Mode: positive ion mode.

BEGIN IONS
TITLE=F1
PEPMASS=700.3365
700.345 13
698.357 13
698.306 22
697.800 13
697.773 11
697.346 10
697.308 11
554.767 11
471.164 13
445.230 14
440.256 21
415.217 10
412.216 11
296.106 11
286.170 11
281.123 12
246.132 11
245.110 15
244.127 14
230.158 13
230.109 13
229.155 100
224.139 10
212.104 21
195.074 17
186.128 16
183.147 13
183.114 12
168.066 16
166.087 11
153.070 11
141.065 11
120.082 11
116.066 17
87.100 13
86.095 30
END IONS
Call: Small ions: 166.087 C9H12NO2+. tR 2.8 min.

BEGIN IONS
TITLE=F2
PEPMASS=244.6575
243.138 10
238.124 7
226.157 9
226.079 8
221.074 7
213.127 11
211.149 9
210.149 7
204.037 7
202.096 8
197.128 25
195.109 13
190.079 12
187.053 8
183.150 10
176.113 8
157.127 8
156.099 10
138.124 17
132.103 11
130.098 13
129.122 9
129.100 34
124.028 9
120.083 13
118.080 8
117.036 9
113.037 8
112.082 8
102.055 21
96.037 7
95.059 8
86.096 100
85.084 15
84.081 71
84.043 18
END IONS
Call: No annotation. tR 1.6 min.

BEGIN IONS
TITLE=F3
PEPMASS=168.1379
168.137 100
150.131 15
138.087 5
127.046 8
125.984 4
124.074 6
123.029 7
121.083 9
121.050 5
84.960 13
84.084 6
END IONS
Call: Tentative composition C10H18NO+. tR 3.0 min.

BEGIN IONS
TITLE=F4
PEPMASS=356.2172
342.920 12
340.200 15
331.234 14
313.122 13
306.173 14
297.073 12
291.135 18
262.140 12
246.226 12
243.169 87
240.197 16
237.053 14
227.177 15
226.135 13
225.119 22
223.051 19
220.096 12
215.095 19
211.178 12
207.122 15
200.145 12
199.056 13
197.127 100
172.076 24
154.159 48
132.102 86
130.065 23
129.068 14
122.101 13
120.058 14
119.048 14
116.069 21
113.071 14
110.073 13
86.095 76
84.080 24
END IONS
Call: Tentative composition C17H30N3O5+. A better scan would help confirm this. tR 2.8 min.

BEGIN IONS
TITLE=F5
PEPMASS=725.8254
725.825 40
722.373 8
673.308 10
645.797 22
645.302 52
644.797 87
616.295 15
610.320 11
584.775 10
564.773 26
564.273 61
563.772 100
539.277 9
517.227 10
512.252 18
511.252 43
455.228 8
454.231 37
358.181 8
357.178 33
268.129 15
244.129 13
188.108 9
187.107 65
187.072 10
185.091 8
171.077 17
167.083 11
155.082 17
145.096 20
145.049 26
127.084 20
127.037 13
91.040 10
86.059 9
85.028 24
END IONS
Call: Precursor loses C6H10O5 to 563.772. Small ions: 145.096 C6H13N2O2+, 86.059 C4H8NO+, 85.028 C4H5O2+. tR 1.3 min.

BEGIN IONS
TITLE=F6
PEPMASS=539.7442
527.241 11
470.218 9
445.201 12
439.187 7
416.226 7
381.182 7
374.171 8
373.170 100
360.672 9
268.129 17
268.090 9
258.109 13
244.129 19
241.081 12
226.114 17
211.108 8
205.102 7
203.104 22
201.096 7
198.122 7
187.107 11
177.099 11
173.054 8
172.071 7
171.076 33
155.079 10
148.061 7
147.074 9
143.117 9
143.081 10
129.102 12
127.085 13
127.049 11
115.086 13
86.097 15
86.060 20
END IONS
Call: Small ions: 173.054 C6H9N2O4+, 143.081 C6H11N2O2+, 115.086 C5H11N2O+, 86.097 C5H12N+, 86.060 C4H8NO+. tR 1.8 min.

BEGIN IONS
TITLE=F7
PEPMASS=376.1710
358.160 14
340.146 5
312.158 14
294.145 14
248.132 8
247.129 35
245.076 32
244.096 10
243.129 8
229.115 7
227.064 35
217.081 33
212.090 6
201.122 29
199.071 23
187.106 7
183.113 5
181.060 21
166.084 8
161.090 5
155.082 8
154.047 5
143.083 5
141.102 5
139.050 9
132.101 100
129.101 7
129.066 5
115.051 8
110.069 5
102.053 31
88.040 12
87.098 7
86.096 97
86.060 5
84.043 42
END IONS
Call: Tentatively Glu-Asp-Ile, CCC(C)C(NC(=O)C(CC(=O)O)NC(=O)C(N)CCC(=O)O)C(=O)O or a related isomer (C15H25N3O8, [M+H]+). tR 0.7 min.
Chance of each structure for C15H25N3O8 [M+H]+: Glu-Asp-Ile, CCC(C)C(NC(=O)C(CC(=O)O)NC(=O)C(N)CCC(=O)O)C(=O)O 28% | Glu-Asp-Leu, CC(C)CC(NC(=O)C(CC(=O)O)NC(=O)C(N)CCC(=O)O)C(=O)O 5% | other 67%

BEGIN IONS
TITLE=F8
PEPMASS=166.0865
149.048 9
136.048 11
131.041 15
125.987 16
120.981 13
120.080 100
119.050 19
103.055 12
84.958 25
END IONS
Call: Precursor loses CH2O2 to 120.080. Small ions: 120.080 C8H10N+. tR 4.9 min.

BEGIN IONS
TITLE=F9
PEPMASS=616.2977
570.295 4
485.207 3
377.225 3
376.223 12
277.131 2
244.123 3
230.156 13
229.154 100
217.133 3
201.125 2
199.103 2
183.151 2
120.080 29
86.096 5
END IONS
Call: C30H42N5O9+; most likely C30H41N5O9 as [M+H]+. No structure assigned. tR 2.8 min.
Chance of each structure for C30H41N5O9 [M+H]+: CCC(C)C(NC(=O)C1CCCN1C(=O)C(Cc1ccccc1)NC(=O)C(CCC(=O)O)NC(=O)C1CCC(=O)N1)C(=O)O (in silico) 7% | CC(C)CC(NC(=O)C1CCCN1C(=O)C(Cc1ccccc1)NC(=O)C(CCC(=O)O)NC(=O)C1CCC(=O)N1)C(=O)O (in silico) 4% | other 89%

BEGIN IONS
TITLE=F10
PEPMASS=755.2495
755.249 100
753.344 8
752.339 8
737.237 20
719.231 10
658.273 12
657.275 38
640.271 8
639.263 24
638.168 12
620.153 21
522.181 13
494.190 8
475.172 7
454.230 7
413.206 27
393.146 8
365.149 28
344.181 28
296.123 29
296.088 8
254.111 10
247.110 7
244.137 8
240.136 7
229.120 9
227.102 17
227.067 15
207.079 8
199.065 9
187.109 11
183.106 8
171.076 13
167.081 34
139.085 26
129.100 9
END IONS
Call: Precursor loses H2O to 737.237, 2 H2O to 719.231, H3PO4 to 657.275. tR 1.5 min.

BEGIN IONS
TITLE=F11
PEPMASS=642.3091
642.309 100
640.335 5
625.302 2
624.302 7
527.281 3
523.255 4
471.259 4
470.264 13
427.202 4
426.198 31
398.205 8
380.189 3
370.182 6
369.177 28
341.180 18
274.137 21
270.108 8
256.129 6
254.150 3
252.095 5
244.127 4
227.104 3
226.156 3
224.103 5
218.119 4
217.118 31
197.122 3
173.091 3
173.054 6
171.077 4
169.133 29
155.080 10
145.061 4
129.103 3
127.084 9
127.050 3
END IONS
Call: C27H44N7O11+; most likely C27H43N7O11 as [M+H]+. No structure assigned. tR 1.7 min.

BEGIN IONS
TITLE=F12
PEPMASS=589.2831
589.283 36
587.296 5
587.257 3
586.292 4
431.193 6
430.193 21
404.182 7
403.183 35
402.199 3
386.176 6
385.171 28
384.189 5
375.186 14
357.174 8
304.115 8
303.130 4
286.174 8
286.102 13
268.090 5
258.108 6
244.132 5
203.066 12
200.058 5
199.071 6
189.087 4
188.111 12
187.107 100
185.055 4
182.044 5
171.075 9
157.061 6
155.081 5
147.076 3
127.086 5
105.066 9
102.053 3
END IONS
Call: C24H41N6O11+; most likely C24H40N6O11 as [M+H]+. No structure assigned. tR 0.8 min.

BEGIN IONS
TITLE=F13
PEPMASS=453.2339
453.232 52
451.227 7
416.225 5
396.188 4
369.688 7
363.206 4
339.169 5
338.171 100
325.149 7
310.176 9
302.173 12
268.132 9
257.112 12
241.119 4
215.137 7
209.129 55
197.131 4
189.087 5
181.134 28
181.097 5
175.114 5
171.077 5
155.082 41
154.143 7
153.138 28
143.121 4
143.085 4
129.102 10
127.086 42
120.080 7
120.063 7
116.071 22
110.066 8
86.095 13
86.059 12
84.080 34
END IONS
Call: Small ions: 153.138 C9H17N2+, 120.080 C8H10N+, 116.071 C5H10NO2+, 86.095 C5H12N+, 86.059 C4H8NO+, 84.080 C5H10N+. tR 2.1 min.

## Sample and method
Study organism: Homo sapiens
Mass spectrometer: maXis
Preparation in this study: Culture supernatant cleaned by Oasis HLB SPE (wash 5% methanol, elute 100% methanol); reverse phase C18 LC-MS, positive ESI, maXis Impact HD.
Medium: brain heart infusion broth
Method: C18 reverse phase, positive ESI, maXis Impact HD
Setting: aerobic
Strain: Escherichia coli MS 124-1
Extract: SPE, 100% methanol elution
Material: culture supernatant
Data set: HMP cultures full set
MassIVE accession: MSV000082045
